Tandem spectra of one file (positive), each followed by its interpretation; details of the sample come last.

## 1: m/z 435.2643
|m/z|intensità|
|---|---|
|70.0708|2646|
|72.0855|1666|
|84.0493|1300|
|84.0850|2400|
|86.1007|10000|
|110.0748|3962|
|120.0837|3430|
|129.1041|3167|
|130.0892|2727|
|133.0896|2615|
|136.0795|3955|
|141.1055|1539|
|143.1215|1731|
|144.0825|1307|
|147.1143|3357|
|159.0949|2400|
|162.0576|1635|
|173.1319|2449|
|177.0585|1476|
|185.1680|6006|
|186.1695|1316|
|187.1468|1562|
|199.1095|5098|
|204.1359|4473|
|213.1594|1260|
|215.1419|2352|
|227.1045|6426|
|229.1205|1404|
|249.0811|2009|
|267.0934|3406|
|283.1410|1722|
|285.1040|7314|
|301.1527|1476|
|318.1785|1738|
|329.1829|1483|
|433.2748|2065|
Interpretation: No annotation. Elutes at 3.3 min.

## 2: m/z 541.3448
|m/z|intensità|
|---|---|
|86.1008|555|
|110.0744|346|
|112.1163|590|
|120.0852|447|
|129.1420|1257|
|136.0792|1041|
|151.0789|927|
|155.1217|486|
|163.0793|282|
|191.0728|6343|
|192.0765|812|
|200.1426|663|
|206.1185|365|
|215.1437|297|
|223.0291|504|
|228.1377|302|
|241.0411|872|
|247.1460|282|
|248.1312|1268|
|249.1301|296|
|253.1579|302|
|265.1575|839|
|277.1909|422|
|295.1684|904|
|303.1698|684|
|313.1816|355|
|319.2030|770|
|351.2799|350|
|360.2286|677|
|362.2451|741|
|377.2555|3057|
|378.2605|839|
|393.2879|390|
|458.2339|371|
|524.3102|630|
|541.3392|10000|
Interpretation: Tentative composition C30H45N4O5+. A better scan would help confirm this. Confidence 0.65. Elutes at 3.4 min.
Peaks:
541.3392 precursor
524.3102 C30H42N3O5+ loss of NH3
393.2879 C21H37N4O3+
377.2555 C20H33N4O3+
362.2451 C20H32N3O3+
360.2286 C20H30N3O3+
319.2030 C18H27N2O3+
313.1816 C20H25O3+
265.1575 C14H21N2O3+
249.1301 C18H17O+
248.1312 C14H18NO3+
247.1460 C14H19N2O2+
215.1437 C15H19O+
206.1185 C12H16NO2+
191.0728 C11H11O3+

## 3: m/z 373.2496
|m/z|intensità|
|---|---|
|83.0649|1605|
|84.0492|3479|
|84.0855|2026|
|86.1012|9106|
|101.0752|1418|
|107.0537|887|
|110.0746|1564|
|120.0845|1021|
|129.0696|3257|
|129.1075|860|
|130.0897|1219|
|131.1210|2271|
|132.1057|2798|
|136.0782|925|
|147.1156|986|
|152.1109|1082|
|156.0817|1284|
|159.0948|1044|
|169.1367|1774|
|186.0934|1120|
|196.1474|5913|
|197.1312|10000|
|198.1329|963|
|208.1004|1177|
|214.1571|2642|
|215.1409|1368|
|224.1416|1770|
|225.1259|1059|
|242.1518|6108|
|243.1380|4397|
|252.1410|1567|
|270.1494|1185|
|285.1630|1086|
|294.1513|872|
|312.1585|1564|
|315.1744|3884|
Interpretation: Likely formula C17H32N4O5 ([M+H]+, ion C17H33N4O5+). Confidence 0.87. Elutes at 3.4 min.
Peaks:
242.1518 C11H20N3O3+
225.1259 C11H17N2O3+
224.1416 C11H18N3O2+
215.1409 C10H19N2O3+
214.1571 C10H20N3O2+
197.1312 C10H17N2O2+
186.0934 C12H12NO+
156.0817 C11H10N+
129.0696 C10H9+

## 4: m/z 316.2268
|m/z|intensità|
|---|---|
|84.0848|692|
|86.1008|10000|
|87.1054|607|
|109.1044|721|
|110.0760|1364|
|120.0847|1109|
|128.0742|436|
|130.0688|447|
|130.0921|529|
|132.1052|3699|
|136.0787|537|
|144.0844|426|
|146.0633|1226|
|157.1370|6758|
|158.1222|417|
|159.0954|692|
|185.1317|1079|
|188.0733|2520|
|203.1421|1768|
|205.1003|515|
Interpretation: Tentative composition C15H30N3O4+. A better scan would help confirm this. Some main peaks are unassigned, so the spectrum may be mixed. Elutes at 3.4 min.

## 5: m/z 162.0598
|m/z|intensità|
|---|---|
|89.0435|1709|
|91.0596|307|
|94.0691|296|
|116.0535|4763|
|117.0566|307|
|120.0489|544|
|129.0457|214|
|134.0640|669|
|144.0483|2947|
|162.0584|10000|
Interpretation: Likely formula C6H11NO2S ([M+H]+, ion C6H12NO2S+). Confidence 0.72. Elutes at 3.4 min.
Peaks:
162.0584 precursor
144.0483 C6H10NOS+ loss of H2O
134.0640 C5H12NOS+ loss of CO
120.0489 C4H10NOS+ loss of C2H2O
116.0535 C5H10NS+ loss of CH2O2
91.0596 C4H11S+ loss of C2HNO2
89.0435 C4H9S+ loss of C2H3NO2

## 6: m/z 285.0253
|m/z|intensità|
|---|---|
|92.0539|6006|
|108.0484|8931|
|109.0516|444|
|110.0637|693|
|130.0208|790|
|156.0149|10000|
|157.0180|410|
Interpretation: [M+H]+ of C10H9ClN4O2S, probably Sulfachloropyridazine, Nc1ccc(S(=O)(=O)Nc2ccc(Cl)nn2)cc1. Elutes at 3.5 min.

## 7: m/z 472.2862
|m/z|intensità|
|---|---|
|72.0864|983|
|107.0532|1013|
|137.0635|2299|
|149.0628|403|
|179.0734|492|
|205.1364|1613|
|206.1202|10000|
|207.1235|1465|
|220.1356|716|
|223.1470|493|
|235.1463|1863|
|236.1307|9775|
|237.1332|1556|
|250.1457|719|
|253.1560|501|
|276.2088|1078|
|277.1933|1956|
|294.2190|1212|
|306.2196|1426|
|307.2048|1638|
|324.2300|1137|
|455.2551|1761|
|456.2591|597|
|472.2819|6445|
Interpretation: Tentative composition C26H38N3O5+. Confidence 0.64. Elutes at 3.5 min.
Possible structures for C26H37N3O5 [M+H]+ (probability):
COc1cc(CCC(=O)NCCCN(CCCCN)C(=O)CCc2ccc(O)cc2)ccc1O (in silico): 0.07
COc1cc(CCC(=O)NCCCCNCCCNC(=O)CCc2ccc(O)cc2)ccc1O (in silico): 0.03
something else: 0.90
Peaks:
472.2819 precursor
455.2551 C26H35N2O5+ loss of NH3
324.2300 C17H30N3O3+
306.2196 C17H28N3O2+
294.2190 C16H28N3O2+
277.1933 C16H25N2O2+
276.2088 C16H26N3O+
253.1560 C13H21N2O3+
250.1457 C14H20NO3+
236.1307 C13H18NO3+
235.1463 C13H19N2O2+
223.1470 C12H19N2O2+
220.1356 C13H18NO2+
206.1202 C12H16NO2+
205.1364 C12H17N2O+

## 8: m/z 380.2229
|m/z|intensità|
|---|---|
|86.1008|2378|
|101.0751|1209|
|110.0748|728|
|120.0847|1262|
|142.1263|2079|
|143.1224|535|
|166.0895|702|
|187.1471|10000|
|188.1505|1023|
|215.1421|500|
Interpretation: Tentative composition C19H30N3O5+. A better scan would help confirm this. Elutes at 3.5 min.

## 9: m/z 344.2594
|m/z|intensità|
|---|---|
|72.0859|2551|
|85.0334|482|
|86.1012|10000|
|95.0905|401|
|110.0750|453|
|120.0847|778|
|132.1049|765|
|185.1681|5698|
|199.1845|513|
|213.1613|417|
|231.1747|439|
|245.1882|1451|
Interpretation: Tentative composition C17H34N3O4+. A better scan would help confirm this. Some main peaks are unassigned, so the spectrum may be mixed. Elutes at 3.6 min.

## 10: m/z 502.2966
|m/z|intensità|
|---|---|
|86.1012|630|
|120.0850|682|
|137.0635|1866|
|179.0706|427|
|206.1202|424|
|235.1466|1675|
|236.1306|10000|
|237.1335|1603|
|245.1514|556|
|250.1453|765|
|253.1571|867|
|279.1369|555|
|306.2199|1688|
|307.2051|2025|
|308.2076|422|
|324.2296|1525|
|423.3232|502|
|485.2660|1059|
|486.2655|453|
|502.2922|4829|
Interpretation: Tentative composition C27H40N3O6+. Confidence 0.60. Elutes at 3.6 min.
Possible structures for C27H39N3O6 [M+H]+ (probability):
COc1cc(CCC(=O)NCCCN(CCCCN)C(=O)CCc2ccc(O)c(OC)c2)ccc1O (in silico): 0.09
COc1cc(CCC(=O)NCCCCNCCCNC(=O)CCc2ccc(O)c(OC)c2)ccc1O (in silico): 0.04
something else: 0.87
Peaks:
502.2922 precursor
486.2655 C26H36N3O6+ loss of CH4
485.2660 C27H37N2O6+ loss of NH3
324.2296 C17H30N3O3+
306.2199 C17H28N3O2+
279.1369 C14H19N2O4+
253.1571 C13H21N2O3+
250.1453 C14H20NO3+
245.1514 C11H21N2O4+
236.1306 C13H18NO3+
235.1466 C13H19N2O2+
206.1202 C12H16NO2+
179.0706 C10H11O3+

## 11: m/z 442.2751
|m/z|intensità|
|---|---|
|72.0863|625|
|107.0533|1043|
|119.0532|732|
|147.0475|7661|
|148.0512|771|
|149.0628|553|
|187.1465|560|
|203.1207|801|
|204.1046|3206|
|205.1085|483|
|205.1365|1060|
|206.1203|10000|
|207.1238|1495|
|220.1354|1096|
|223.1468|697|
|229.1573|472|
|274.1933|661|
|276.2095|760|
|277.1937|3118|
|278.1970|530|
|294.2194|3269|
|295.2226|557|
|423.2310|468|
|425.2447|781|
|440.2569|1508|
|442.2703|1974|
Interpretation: Candidate ion formulas, none certain: C22H40N3O4S+, score 0.62. If right, neutral C22H39N3O4S, [M+H]+. Assuming C22H40N3O4S+: assigned ions: 294.2194 C16H28N3O2+, 274.1933 C16H24N3O+, 229.1573 C11H21N2O3+, 220.1354 C13H18NO2+, 187.1465 C9H19N2O2+, 147.0475 C6H11O2S+, 119.0532 C5H11OS+, 107.0533 C4H11OS+. Elutes at 3.6 min.

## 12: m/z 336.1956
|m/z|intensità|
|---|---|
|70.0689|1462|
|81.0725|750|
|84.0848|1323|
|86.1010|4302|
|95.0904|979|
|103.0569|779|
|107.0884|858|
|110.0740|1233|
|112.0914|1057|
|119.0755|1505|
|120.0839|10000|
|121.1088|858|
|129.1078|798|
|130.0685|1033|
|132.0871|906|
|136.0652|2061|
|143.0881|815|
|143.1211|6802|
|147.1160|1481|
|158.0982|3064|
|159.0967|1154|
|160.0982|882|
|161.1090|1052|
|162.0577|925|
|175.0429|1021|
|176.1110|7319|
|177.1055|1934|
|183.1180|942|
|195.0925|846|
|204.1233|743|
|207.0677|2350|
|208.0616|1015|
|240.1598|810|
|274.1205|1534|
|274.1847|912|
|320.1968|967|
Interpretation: Tentative composition C17H26N3O4+. A better scan would help confirm this. Some main peaks are unassigned, so the spectrum may be mixed. Elutes at 3.6 min.

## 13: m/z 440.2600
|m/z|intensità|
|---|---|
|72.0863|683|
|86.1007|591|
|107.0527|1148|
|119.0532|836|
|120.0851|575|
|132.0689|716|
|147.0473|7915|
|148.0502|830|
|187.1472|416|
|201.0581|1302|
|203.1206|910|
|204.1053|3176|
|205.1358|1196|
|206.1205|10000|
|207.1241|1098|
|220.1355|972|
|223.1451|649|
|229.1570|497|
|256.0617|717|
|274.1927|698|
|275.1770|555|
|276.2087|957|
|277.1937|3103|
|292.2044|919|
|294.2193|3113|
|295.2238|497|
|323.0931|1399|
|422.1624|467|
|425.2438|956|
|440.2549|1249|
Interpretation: Likely formula C25H33N3O4 ([M+H]+, ion C25H34N3O4+). A better scan would help confirm this. Confidence 0.79. Elutes at 3.6 min.
Peaks:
294.2193 C16H28N3O2+
292.2044 C16H26N3O2+
277.1937 C16H25N2O2+
276.2087 C16H26N3O+
275.1770 C16H23N2O2+
274.1927 C16H24N3O+
256.0617 C14H10NO4+
229.1570 C11H21N2O3+
223.1451 C12H19N2O2+
220.1355 C13H18NO2+
206.1205 C12H16NO2+
205.1358 C12H17N2O+
203.1206 C12H15N2O+

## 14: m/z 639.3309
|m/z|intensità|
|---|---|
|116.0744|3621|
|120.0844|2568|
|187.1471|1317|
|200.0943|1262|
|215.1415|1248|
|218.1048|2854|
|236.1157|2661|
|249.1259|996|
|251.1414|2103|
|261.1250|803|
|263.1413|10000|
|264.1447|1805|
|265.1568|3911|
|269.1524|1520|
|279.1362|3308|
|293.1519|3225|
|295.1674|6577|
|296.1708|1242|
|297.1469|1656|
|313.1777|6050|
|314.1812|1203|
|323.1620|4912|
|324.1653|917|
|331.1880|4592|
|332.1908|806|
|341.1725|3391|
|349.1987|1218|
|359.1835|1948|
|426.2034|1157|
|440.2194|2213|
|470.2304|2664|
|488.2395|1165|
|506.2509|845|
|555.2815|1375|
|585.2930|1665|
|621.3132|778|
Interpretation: Likely formula C30H46N4O11 ([M+H]+, ion C30H47N4O11+). A better scan would help confirm this. Confidence 0.71. Elutes at 3.6 min.
Possible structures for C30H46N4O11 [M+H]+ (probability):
CC(C)CC(NC(=O)C(NCC(=O)C(O)C(O)C(O)CO)C(C)O)C(=O)NC(Cc1ccccc1)C(=O)N1CCCC1C(=O)O (in silico): 0.06
CCC(C)C(NC(=O)C(NCC(=O)C(O)C(O)C(O)CO)C(C)O)C(=O)NC(Cc1ccccc1)C(=O)N1CCCC1C(=O)O (in silico): 0.05
something else: 0.89
Peaks:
621.3132 C30H45N4O10+ loss of H2O
585.2930 C30H41N4O8+ loss of 3 H2O
506.2509 C25H36N3O8+
359.1835 C16H27N2O7+
341.1725 C16H25N2O6+
331.1880 C15H27N2O6+
323.1620 C16H23N2O5+
313.1777 C15H25N2O5+
297.1469 C14H21N2O5+
295.1674 C15H23N2O4+
293.1519 C15H21N2O4+
279.1362 C14H19N2O4+
269.1524 C13H21N2O4+
265.1568 C14H21N2O3+
263.1413 C14H19N2O3+
261.1250 C14H17N2O3+
251.1414 C13H19N2O3+
249.1259 C13H17N2O3+
236.1157 C9H18NO6+
218.1048 C9H16NO5+
215.1415 C10H19N2O3+
200.0943 C9H14NO4+

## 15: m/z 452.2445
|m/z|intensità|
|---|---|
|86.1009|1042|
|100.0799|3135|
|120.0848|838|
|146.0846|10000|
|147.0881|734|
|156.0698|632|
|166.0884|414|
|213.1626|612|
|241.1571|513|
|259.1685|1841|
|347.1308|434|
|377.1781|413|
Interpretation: Likely formula C22H33N3O7 ([M+H]+, ion C22H34N3O7+). Likely class: Carboxylic acids and derivatives. Confidence 0.87. Elutes at 3.7 min.
Peaks:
241.1571 C12H21N2O3+
213.1626 C11H21N2O2+
166.0884 C9H12NO2+

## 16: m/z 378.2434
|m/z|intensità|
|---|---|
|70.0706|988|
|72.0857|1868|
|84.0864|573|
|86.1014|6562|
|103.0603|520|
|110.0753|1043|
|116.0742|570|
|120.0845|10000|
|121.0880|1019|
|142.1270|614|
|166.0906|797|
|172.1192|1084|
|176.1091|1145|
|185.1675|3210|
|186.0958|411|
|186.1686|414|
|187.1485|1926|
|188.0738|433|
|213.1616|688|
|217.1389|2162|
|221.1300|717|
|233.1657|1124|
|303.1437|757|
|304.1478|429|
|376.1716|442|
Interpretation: Ion formula C20H32N3O4+; adduct and structure open. A better scan would help confirm this. Some main peaks are unassigned, so the spectrum may be mixed. Elutes at 3.7 min.

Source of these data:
Species: Mus musculus
Mass spectrometer: impact
Study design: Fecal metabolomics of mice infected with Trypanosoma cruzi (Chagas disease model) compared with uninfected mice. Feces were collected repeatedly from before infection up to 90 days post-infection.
Sample metadata: health: healthy; latitude and longitude as deposited: 32.84 N, 117.26 W; method: LC-MS C18 positive ESI, maXis Impact; material: feces; time: day 3 post-infection; infection phase: post; treatment: uninfected control; extract: 50% methanol
